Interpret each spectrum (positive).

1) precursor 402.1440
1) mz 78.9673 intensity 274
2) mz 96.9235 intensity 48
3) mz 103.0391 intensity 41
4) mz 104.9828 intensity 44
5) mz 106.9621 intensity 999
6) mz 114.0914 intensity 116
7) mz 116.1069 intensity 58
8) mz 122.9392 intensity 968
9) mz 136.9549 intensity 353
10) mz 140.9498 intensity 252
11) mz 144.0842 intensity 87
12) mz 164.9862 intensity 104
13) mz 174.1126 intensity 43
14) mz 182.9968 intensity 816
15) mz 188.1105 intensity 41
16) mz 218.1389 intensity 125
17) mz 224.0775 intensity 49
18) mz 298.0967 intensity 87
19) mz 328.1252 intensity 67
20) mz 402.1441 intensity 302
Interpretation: Small ions: 116.1069 C6H14NO+, 114.0914 C6H12NO+. No formula scored well. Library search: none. Observed at 6.0 min.

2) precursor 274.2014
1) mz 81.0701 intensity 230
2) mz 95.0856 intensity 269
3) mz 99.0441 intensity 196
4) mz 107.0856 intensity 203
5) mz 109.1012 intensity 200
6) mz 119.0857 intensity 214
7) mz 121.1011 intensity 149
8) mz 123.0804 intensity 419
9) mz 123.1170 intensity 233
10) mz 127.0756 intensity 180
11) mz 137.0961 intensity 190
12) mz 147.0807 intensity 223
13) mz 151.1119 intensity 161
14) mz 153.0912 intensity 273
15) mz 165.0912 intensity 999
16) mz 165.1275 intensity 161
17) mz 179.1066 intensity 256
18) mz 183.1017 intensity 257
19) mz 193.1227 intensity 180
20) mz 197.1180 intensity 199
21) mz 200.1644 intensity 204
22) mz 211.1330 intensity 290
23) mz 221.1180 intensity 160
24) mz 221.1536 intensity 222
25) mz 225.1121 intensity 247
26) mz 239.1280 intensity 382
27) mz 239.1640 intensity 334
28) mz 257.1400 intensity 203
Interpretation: Neutral losses: H2O + NH3 to 239.1640. Ion formula probably C14H28NO4+. Observed at 6.0 min.

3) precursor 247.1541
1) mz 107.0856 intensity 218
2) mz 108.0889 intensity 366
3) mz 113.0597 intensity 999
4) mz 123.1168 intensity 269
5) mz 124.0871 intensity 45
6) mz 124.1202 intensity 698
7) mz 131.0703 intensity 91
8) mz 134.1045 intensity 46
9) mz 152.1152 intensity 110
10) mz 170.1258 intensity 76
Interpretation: Ion C12H23O5+, likely [M+H]+ of C12H22O5; structure open. Observed at 6.0 min.

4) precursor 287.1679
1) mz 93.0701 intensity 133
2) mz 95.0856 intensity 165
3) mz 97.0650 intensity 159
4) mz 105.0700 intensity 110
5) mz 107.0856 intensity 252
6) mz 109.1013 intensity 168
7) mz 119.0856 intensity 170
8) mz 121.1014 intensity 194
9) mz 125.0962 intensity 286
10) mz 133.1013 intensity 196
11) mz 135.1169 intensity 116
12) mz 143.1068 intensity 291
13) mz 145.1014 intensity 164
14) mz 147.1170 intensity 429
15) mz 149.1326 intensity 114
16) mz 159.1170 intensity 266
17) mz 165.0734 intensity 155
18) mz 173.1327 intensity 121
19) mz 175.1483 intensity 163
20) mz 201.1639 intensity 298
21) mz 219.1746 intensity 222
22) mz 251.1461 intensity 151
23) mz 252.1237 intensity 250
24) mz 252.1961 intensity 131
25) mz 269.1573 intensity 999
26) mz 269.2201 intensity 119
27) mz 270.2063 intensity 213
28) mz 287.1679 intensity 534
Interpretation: Neutral losses: H2O to 269.1573, 2 H2O to 251.1461. Ion C15H27O3S+, likely [M+H]+ of C15H26O3S; structure open. Observed at 6.0 min.

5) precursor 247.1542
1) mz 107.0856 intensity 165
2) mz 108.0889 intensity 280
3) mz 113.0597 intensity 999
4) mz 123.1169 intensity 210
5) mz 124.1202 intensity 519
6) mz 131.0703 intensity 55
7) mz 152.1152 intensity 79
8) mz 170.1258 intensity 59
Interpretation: Ion C12H23O5+, likely [M+H]+ of C12H22O5; structure open. Observed at 6.1 min.

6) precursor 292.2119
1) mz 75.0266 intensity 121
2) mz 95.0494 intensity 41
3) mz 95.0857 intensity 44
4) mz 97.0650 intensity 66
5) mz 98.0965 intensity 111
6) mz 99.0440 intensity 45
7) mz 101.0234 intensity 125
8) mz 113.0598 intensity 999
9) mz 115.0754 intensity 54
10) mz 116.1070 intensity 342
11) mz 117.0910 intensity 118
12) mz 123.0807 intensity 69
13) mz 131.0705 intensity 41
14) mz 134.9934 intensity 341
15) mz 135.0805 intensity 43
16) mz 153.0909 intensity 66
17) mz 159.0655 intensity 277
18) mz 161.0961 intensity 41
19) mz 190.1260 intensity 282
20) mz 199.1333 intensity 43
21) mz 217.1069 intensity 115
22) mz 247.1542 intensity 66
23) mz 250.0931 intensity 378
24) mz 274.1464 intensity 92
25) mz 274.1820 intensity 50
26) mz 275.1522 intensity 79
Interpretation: Ion formula probably C14H30NO5+. A better scan would help confirm this. Observed at 6.2 min.

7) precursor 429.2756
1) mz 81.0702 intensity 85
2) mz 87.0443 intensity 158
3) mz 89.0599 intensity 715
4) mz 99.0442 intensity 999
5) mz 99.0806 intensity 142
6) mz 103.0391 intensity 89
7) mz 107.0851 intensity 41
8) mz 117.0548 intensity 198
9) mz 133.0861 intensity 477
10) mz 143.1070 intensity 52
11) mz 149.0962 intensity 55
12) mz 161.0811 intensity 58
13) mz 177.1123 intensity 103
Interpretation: Small ions: 133.0861 C6H13O3+, 117.0548 C5H9O3+, 103.0391 C4H7O3+, 99.0806 C6H11O+, 99.0442 C5H7O2+, 89.0599 C4H9O2+, 87.0443 C4H7O2+, 81.0702 C6H9+. Possible markers: 133.0861 (polyethylene glycol unit), 89.0599 (polyethylene glycol unit). No formula scored well. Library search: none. Observed at 6.2 min.

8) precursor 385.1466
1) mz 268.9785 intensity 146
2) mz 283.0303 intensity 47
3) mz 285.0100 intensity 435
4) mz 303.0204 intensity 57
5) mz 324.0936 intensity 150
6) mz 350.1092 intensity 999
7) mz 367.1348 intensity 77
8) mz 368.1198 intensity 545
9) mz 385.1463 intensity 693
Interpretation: The ion is C16H26NaO9+. A better scan would help confirm this. Observed at 6.2 min.

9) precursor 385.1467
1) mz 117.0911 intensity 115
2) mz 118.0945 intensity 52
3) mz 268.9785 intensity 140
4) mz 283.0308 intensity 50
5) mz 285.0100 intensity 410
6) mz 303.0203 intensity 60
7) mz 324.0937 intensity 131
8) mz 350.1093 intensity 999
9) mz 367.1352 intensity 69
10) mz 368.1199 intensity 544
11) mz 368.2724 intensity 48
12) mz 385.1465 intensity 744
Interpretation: The ion is C16H26NaO9+. A better scan would help confirm this. Observed at 6.3 min.

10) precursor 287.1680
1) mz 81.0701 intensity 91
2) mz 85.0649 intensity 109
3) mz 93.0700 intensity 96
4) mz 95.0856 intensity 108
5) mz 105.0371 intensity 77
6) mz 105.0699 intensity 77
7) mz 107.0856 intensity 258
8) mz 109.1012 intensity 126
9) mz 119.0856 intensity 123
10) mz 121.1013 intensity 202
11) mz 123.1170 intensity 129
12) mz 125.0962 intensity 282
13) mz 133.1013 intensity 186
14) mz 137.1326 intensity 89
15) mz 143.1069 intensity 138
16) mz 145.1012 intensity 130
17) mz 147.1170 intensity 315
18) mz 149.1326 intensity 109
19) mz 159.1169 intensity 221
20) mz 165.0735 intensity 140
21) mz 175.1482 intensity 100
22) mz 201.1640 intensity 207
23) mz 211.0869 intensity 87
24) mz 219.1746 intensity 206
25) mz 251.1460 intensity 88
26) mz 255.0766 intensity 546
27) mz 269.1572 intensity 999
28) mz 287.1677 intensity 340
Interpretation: Neutral losses: H2O to 269.1572. Ion C15H27O3S+, likely [M+H]+ of C15H26O3S; structure open. Observed at 6.3 min.

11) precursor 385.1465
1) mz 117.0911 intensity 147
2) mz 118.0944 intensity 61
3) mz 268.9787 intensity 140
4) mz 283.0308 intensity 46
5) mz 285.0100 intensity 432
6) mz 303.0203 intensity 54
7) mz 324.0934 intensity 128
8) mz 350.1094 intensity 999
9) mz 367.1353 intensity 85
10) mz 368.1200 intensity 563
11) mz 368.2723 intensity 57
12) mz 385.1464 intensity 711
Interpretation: Ion formula probably C16H26NaO9+. A better scan would help confirm this. Observed at 6.4 min.

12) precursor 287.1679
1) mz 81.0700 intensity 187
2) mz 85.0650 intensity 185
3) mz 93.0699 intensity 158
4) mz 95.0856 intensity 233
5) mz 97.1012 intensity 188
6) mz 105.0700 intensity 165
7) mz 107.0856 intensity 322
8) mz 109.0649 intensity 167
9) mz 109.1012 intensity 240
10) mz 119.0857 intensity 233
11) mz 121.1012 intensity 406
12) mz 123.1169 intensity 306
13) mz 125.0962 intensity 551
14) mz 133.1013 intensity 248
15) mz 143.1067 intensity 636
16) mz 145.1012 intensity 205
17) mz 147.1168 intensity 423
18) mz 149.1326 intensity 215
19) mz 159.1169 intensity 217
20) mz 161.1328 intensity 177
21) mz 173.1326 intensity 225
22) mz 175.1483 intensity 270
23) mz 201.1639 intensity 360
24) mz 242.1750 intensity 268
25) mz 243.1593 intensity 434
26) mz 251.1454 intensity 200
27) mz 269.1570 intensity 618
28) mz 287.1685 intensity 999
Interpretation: Neutral losses: H2O to 269.1570. Ion C15H27O3S+, likely [M+H]+ of C15H26O3S; structure open. Observed at 6.4 min.

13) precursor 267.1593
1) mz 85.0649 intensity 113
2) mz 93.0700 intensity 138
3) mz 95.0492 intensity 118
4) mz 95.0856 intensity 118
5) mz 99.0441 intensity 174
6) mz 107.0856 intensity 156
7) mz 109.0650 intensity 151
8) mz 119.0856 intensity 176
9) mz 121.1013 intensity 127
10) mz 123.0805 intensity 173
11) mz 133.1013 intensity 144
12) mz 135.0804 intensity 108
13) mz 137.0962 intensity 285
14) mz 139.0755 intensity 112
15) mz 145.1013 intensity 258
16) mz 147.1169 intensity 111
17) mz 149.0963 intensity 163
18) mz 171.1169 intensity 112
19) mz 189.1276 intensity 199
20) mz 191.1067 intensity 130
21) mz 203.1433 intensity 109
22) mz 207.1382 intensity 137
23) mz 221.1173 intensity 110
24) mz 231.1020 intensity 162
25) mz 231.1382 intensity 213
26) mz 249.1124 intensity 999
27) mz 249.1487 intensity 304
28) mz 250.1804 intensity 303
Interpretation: Neutral losses: H2O to 249.1487, 2 H2O to 231.1382, C2H4O2 to 207.1382, C6H10O4 to 121.1013. The ion is C15H23O4+. Observed at 6.5 min.

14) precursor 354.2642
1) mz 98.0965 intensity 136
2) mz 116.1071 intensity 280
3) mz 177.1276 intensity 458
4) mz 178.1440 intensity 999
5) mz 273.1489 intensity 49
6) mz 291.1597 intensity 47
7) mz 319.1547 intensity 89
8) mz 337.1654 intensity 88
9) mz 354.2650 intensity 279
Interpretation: Ion C20H36NO4+, likely [M+H]+ of C20H35NO4; structure open. Likely class: Benzene and substituted derivatives. Observed at 6.6 min.

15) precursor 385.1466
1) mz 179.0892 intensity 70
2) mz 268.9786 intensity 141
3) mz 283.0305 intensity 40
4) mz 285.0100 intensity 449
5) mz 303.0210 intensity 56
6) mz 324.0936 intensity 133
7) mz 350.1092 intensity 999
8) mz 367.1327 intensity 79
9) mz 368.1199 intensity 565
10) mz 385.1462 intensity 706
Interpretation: Neutral losses: NH3 to 368.1199, H2O + NH3 to 350.1092. No formula scored well. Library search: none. Observed at 6.6 min.

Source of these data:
Source given for the study: environmental samples
Instrument: Q Exactive
Study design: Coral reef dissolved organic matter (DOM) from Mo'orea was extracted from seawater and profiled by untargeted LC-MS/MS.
Method: Q Exactive LC-MS/MS, PPL extract
Setting: coral reef, Mo'orea
Material: seawater DOM (PPL extract)
Title: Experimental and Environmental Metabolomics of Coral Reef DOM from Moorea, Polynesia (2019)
